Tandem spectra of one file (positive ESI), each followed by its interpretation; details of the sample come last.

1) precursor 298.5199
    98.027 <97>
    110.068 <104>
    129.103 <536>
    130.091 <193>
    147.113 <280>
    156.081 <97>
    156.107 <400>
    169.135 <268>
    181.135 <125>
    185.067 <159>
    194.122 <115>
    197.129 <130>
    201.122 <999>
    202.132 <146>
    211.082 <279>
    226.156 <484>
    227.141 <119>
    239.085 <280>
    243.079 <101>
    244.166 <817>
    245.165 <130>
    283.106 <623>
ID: No formula scored well. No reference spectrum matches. Eluted at 2.7 min.

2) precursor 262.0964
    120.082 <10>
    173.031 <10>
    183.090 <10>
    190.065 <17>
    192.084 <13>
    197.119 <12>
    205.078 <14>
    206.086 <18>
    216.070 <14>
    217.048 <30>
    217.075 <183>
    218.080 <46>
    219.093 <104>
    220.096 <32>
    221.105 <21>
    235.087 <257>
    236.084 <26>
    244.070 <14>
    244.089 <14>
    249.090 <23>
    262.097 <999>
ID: Tentatively 10H-indolo[3,2-b]quinoline-11-carboxamide, NC(=O)c1c2ccccc2nc2c1[nH]c1ccccc12 (C16H11N3O, [M+H]+). (p = 0.50). Eluted at 2.9 min.
Peak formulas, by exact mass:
  262.097 precursor
  244.089 C16H10N3+ (loss of H2O)
  236.084 C14H10N3O+ (loss of C2H2)
  235.087 C15H11N2O+ (loss of HCN)
  219.093 C15H11N2+ (loss of HNCO)
  217.075 C15H9N2+ (loss of CH3NO)
  205.078 C14H9N2+ (loss of C2H3NO)
  190.065 C14H8N+ (loss of C2H4N2O)
Candidates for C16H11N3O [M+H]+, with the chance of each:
  10H-indolo[3,2-b]quinoline-11-carboxamide, NC(=O)c1c2ccccc2nc2c1[nH]c1ccccc12 (0.50)
  something else (0.50)

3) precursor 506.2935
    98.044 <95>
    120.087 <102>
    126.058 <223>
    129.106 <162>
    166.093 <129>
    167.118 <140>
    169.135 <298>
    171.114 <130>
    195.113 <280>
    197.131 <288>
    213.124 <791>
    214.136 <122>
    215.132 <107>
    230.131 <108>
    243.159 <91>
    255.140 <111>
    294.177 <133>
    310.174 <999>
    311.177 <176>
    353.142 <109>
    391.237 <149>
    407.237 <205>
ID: C25H40N5O6+; most likely C25H39N5O6 as [M+H]+. No structure assigned. Class: Polypeptides. A better scan would help confirm this. (p = 0.90). Eluted at 3.0 min.
Peak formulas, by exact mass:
  310.174 C10H24N5O6+ (loss of C15H16)
  294.177 C10H24N5O5+
  255.140 C17H19O2+
  214.136 C13H16N3+
  213.124 C10H17N2O3+
  195.113 C10H15N2O2+
  171.114 C8H15N2O2+
  169.135 C9H17N2O+
  167.118 C9H15N2O+
Candidates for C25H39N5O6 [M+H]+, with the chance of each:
  CC(C)C(N)C(=O)N1CCCC1C(=O)N1CCCC1C(=O)N1CCCC1C(=O)N1CCCC1C(=O)O (in silico) (0.17)
  something else (0.83)

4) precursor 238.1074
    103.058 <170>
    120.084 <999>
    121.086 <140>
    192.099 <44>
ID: The ion is C12H16NO4+. A better scan would help confirm this. Much of the strong signal is not assigned to this ion. Eluted at 3.0 min.

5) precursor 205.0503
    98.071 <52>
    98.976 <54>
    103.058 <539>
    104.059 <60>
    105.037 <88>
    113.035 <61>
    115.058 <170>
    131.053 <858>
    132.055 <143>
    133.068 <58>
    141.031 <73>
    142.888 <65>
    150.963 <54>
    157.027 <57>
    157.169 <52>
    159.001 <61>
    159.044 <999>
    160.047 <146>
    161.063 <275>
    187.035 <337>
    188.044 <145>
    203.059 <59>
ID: The ion is C11H9O4+. A better scan would help confirm this. Much of the strong signal is not assigned to this ion. Eluted at 3.1 min.

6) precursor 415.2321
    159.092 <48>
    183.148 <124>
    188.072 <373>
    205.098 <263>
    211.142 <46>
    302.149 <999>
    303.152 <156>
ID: [M+H]+ of C22H30N4O4; a weak lead is CCC(C)C(N)C(=O)N1CCCC1C(=O)NC(Cc1c[nH]c2ccccc12)C(=O)O or something close to it. (p = 0.52). Eluted at 3.3 min.
Peak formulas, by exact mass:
  302.149 C16H20N3O3+ (loss of C6H11NO)
  211.142 C6H19N4O4+
  205.098 C11H13N2O2+
  188.072 C11H10NO2+
  183.148 C10H19N2O+
  159.092 C10H11N2+
Candidates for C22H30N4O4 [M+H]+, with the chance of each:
  CCC(C)C(N)C(=O)N1CCCC1C(=O)NC(Cc1c[nH]c2ccccc12)C(=O)O (0.24)
  CC(C)CC(N)C(=O)N1CCCC1C(=O)NC(Cc1c[nH]c2ccccc12)C(=O)O (0.16)
  something else (0.60)

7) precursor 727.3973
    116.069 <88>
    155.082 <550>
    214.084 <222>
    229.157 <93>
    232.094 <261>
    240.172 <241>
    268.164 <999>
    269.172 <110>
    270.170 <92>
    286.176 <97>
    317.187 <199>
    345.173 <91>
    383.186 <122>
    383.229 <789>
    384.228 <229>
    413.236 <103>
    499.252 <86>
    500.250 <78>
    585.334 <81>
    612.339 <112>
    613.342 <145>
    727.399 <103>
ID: No formula scored well. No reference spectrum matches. Eluted at 3.4 min.

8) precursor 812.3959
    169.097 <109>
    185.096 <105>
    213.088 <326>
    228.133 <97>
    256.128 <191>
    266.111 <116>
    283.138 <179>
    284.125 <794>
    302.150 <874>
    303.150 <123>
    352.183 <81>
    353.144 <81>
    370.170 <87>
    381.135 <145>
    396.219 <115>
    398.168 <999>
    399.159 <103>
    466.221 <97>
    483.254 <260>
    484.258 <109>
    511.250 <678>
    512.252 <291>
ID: C38H54N9O11+; most likely C38H53N9O11 as [M+H]+. No structure assigned. (p = 0.74). Eluted at 3.5 min.
Peak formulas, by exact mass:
  185.096 C13H13O+
  169.097 C8H13N2O2+

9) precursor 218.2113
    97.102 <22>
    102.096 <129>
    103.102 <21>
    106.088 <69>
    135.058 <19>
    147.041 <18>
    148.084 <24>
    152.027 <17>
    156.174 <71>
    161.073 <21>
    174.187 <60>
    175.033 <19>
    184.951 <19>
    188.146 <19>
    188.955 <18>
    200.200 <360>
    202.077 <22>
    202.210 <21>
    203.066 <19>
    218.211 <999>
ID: The ion is C12H28NO2+. A better scan would help confirm this. Eluted at 3.5 min.

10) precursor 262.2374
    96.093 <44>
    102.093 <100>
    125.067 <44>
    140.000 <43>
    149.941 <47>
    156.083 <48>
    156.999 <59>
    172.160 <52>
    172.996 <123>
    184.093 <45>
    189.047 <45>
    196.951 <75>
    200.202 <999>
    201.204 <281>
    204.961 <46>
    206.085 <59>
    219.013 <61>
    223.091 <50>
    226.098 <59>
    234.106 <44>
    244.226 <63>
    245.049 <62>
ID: Low-mass fragments fit 102.093 C5H12NO+. Tentative formulas, best first: C14H32NO3+ 0.35. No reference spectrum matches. Eluted at 3.6 min.

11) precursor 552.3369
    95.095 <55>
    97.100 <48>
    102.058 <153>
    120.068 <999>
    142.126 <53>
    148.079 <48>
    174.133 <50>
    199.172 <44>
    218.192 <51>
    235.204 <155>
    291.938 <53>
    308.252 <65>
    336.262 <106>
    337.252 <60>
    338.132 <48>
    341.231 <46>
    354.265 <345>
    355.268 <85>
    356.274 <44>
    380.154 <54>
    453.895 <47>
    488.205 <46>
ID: Best ion formula, uncertain: C26H50NO11+. A better scan would help confirm this. Much of the strong signal is not assigned to this ion. Eluted at 3.7 min.

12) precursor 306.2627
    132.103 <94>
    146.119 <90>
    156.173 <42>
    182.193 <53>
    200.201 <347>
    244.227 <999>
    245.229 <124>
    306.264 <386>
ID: Tentatively 2-[2-[2-(2-hydroxyethoxy)ethyl-octylamino]ethoxy]ethanol, CCCCCCCCN(CCOCCO)CCOCCO (C16H35NO4, [M+H]+). (p = 0.68). Eluted at 3.7 min.
Peak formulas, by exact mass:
  306.264 precursor
  244.227 C14H30NO2+ (loss of C2H6O2)
  200.201 C12H26NO+ (loss of C4H10O3)
  146.119 C7H16NO2+ (loss of C9H20O2)
  132.103 C6H14NO2+ (loss of C10H22O2)
Candidates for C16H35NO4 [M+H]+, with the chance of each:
  2-[2-[2-(2-hydroxyethoxy)ethyl-octylamino]ethoxy]ethanol, CCCCCCCCN(CCOCCO)CCOCCO (0.68)
  something else (0.32)

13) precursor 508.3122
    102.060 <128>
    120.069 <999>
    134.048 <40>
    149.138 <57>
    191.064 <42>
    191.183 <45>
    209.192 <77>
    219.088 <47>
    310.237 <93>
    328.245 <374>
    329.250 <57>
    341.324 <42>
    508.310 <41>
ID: Best ion formula, uncertain: C24H46NO10+. A better scan would help confirm this. Much of the strong signal is not assigned to this ion. Eluted at 4.0 min.

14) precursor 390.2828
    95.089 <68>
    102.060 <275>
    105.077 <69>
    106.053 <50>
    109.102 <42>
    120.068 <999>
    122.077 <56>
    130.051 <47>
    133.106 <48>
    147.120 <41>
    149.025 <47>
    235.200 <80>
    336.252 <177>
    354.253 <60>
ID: Best ion formula, uncertain: C20H40NO6+. A better scan would help confirm this. Much of the strong signal is not assigned to this ion. Eluted at 4.0 min.

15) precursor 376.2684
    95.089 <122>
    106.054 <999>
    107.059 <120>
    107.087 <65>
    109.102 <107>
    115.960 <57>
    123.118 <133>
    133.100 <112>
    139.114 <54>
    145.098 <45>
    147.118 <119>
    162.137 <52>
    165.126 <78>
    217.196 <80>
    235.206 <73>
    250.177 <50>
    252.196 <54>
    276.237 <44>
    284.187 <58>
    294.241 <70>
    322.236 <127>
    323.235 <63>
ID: The ion is C19H38NO6+. A better scan would help confirm this. Much of the strong signal is not assigned to this ion. Eluted at 4.2 min.

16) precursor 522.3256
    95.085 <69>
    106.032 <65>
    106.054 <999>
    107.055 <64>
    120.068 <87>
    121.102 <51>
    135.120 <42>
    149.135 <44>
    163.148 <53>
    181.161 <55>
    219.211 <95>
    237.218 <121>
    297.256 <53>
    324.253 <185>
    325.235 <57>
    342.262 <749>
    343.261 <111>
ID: C25H48NO10+; most likely C25H47NO10 as [M+H]+. No structure assigned. Much of the strong signal is not assigned to this ion. Eluted at 4.3 min.

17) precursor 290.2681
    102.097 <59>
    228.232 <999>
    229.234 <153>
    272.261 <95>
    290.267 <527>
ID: C16H36NO3+; most likely C16H35NO3 as [M+H]+. No structure assigned. (p = 0.78). Eluted at 4.4 min.
Peak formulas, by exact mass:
  290.267 precursor
  272.261 C16H34NO2+ (loss of H2O)
  228.232 C14H30NO+ (loss of C2H6O2)
Candidates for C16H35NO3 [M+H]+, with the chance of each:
  N,N-bis(2-hydroxyethyl)dodecan-1-amine oxide, CCCCCCCCCCCC[N+]([O-])(CCO)CCO (0.23)
  2-[decyl-[2-(2-hydroxyethoxy)ethyl]amino]ethanol, CCCCCCCCCCN(CCO)CCOCCO (0.21)
  1-[bis(2-hydroxyethyl)amino]dodecan-2-ol, CCCCCCCCCCC(O)CN(CCO)CCO (0.05)
  something else (0.51)

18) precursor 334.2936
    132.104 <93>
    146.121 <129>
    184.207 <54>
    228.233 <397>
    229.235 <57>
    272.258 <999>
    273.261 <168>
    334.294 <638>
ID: Likely 2-[2-[decyl-[2-(2-hydroxyethoxy)ethyl]amino]ethoxy]ethanol, CCCCCCCCCCN(CCOCCO)CCOCCO or a close isomer (C18H39NO4, [M+H]+). (p = 0.74). Eluted at 4.4 min.
Peak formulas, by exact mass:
  334.294 precursor
  272.258 C16H34NO2+ (loss of C2H6O2)
  228.233 C14H30NO+ (loss of C4H10O3)
  184.207 C12H26N+ (loss of C6H14O4)
  132.104 C6H14NO2+
Candidates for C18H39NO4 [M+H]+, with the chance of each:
  2-[2-[decyl-[2-(2-hydroxyethoxy)ethyl]amino]ethoxy]ethanol, CCCCCCCCCCN(CCOCCO)CCOCCO (0.74)
  something else (0.26)

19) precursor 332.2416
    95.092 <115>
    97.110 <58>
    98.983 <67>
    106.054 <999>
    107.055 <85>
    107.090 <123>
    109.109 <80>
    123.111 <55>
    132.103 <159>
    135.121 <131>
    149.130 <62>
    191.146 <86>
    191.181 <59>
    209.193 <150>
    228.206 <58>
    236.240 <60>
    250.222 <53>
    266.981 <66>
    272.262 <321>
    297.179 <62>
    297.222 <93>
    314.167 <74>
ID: The ion is C17H34NO5+. A better scan would help confirm this. Much of the strong signal is not assigned to this ion. Eluted at 4.4 min.

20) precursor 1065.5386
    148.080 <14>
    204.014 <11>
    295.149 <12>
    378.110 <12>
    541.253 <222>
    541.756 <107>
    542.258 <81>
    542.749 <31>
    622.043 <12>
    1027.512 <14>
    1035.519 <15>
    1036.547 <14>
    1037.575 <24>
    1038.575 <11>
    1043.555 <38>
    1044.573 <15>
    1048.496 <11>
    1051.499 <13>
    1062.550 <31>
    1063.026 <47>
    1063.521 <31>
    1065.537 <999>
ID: Best ion formula, uncertain: C48H74N12NaO14+. This ion alone may not settle the call. Eluted at 4.6 min.

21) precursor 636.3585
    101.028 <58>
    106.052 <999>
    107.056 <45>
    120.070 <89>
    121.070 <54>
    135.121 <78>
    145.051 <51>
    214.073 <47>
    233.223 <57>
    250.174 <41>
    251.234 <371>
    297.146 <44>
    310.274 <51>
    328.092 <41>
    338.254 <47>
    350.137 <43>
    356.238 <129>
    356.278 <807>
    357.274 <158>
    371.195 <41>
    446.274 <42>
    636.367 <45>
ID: The ion is C30H54NO13+. A better scan would help confirm this. Much of the strong signal is not assigned to this ion. Eluted at 4.7 min.

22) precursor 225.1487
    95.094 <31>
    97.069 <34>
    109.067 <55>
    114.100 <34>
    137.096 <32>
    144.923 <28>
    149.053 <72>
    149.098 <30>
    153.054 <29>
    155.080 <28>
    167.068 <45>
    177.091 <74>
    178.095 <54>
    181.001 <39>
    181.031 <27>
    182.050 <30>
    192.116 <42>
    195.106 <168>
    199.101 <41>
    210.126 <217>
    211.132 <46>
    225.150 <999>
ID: Best ion formula, uncertain: C13H21O3+. Eluted at 4.7 min.

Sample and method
Organism: Bacillus subtilis
Mass spectrometer: maXis
This injection: strain: EA-CB0015; genotype: morphotype T
Data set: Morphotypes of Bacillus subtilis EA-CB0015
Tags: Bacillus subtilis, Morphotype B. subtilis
